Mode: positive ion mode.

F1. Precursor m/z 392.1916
{"peakList": {"185.0811": [1000, "C9H13O4+"],"149.0234": [718, "C8H5O3+"],"153.0547": [179, "C8H9O3+"],"186.0844": 122,"150.0269": 100,"71.0858": [87, "C5H11+"],"57.0704": [78, "C4H9+"],"167.0338": [52, "C8H7O4+"],"170.0574": 24,"86.0965": 22,"125.0600": 19,"244.1082": 15,"84.0444": 13,"126.8800": 13}}
Ion formula probably C17H30NO9+. Retention 124 s.

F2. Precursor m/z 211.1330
{"peakList": {"99.0441": [1000, "C5H7O2+ (loss of C7H12O)"],"95.0492": [467, "C6H7O+ (loss of C6H12O2)"],"193.1341": 440,"109.0649": [262, "C7H9O+ (loss of C5H10O2)"],"169.1225": [196, "C10H17O2+ (loss of C2H2O)"],"149.0600": [169, "C9H9O2+ (loss of C3H10O)"],"155.0703": [167, "C8H11O3+ (loss of C4H8)"],"135.0806": [150, "C9H11O+ (loss of C3H8O2)"],"71.0495": [149, "C4H7O+ (loss of C8H12O2)"],"153.0912": [132, "C9H13O2+ (loss of C3H6O)"],"151.1118": [130, "C10H15O+ (loss of C2H4O2)"],"59.0496": [127, "C3H7O+ (loss of C9H12O2)"],"105.0336": [121, "C7H5O+ (loss of C5H14O2)"],"93.0699": [121, "C7H9+ (loss of C5H10O3)"]}}
Likely formula C12H18O3 ([M+H]+, ion C12H19O3+). Retention 125 s.

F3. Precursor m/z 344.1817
{"peakList": {"116.0708": [1000, "C5H10NO2+"],"201.1239": [896, "C9H17N2O3+ (loss of C6H9NO3)"],"86.0966": [412, "C5H12N+"],"70.0654": [179, "C4H8N+"],"149.0598": [152, "C9H9O2+ (loss of C6H17N3O4)"],"72.0811": [132, "C4H10N+"],"147.0443": [130, "C9H7O2+ (loss of C6H19N3O4)"],"141.1026": [120, "C7H13N2O+"],"165.0546": [88, "C9H9O3+ (loss of C6H17N3O3)"],"183.1131": [85, "C9H15N2O2+ (loss of C6H11NO4)"],"186.1243": [81, "C8H16N3O2+ (loss of C7H10O4)"],"200.1397": [76, "C9H18N3O2+ (loss of C6H8O4)"],"156.1020": [73, "C8H14NO2+ (loss of C7H12N2O4)"],"89.0598": [71, "C4H9O2+"]}}
[M+H]+ of C15H25N3O6; a weak lead is Asp-Ile-Pro, CCC(C)C(NC(=O)C(N)CC(=O)O)C(=O)N1CCCC1C(=O)O or something close to it. Class: Carboxylic acids and derivatives. Retention 126 s.
Candidates for C15H25N3O6 [M+H]+, with the chance of each: Asp-Ile-Pro, CCC(C)C(NC(=O)C(N)CC(=O)O)C(=O)N1CCCC1C(=O)O (55%); Asp-Leu-Pro, CC(C)CC(NC(=O)C(N)CC(=O)O)C(=O)N1CCCC1C(=O)O (5%); none of these (40%)

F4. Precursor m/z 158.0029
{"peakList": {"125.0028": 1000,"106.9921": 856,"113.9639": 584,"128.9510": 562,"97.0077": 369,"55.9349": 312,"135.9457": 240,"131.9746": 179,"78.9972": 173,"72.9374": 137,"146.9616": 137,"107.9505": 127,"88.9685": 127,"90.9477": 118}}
Probably not a sample metabolite as such: iron adduct ion, FeC5H10O2+. This scan alone may not settle the call. Retention 126 s.

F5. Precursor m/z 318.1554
{"peakList": {"188.0710": [1000, "C11H10NO2+ (loss of C3H14O5)"],"173.1288": 643,"144.0447": [572, "C9H6NO+ (loss of C5H18O6)"],"318.1558": [547, "precursor"],"159.1130": 499,"172.0396": [448, "C10H6NO2+ (loss of C4H18O5)"],"175.1193": 430,"205.0975": 350,"130.0654": [311, "C9H8N+ (loss of C5H16O7)"],"86.0965": [268, "C5H12N+"],"204.0506": [244, "C7H10NO6+ (loss of C7H14O)"],"158.0451": [237, "C6H8NO4+ (loss of C8H16O3)"],"158.0926": 205,"72.0810": [168, "C4H10N+"]}}
Ion formula probably C14H24NO7+. This scan alone may not settle the call. Retention 127 s.

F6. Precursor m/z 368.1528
{"peakList": {"122.0715": [1000, "C6H8N3+"],"368.1528": [985, "precursor"],"95.0492": [346, "C6H7O+"],"229.1223": 172,"247.1331": 158,"145.0861": 115,"177.0549": 97,"137.0601": 96,"248.0742": 91,"201.1280": [85, "C14H17O+ (loss of C7H6ClN3)"],"167.0704": 73,"79.0544": [68, "C6H7+"],"183.1173": [64, "C14H15+ (loss of C7H8ClN3O)"],"126.0375": 57}}
Ion formula probably C21H23ClN3O+. Another ion of the same compound would help confirm this. Retention 128 s.

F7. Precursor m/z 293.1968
{"peakList": {"293.1969": [1000, "precursor"],"122.0715": [933, "C6H8N3+ (loss of C9H17NO2)"],"84.0809": [157, "C5H10N+"],"259.1176": 150,"167.0703": 129,"275.1395": 126,"139.0755": [126, "C8H11O2+ (loss of C7H14N4)"],"93.0699": [75, "C7H9+"],"172.1335": [75, "C9H18NO2+ (loss of C6H7N3)"],"276.1716": [66, "C15H22N3O2+ (loss of NH3)"],"81.0448": [64, "C4H5N2+"],"256.1639": 59,"124.0874": [57, "C6H10N3+ (loss of C9H15NO2)"],"70.0657": [56, "C4H8N+"]}}
Ion formula probably C15H25N4O2+. Retention 132 s.

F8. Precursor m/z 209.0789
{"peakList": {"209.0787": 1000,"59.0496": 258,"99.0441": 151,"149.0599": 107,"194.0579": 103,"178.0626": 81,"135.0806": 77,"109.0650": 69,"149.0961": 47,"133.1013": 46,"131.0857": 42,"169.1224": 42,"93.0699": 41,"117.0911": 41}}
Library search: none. No formula scored well. Fragments with one fitting formula: 117.0911 C6H13O2+, 109.0650 C7H9O+, 99.0441 C5H7O2+, 93.0699 C7H9+, 59.0496 C3H7O+. Retention 134 s.
